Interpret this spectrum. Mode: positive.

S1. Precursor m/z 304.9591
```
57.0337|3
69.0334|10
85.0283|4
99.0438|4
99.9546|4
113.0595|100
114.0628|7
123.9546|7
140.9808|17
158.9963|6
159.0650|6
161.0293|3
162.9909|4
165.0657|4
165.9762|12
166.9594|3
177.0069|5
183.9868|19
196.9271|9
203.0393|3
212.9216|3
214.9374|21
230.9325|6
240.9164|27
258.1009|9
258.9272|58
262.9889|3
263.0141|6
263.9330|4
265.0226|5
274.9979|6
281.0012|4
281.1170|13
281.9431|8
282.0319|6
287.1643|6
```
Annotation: Fragments with one fitting formula: 69.0334 C4H5O+. No formula scored well. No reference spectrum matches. Elutes at 0.3 min.

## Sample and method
Sample origin: Alternaria
MS platform: Q Exactive
Study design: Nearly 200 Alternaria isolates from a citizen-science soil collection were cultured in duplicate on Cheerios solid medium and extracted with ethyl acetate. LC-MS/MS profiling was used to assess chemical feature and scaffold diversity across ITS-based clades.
Extract: ethyl acetate
Time: 3 weeks
Material: fungal culture extract
Method: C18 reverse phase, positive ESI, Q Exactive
Study: Chemical and Genetic Fungal Diversity
Keywords: LCMS, ALTERNARIA
Accession: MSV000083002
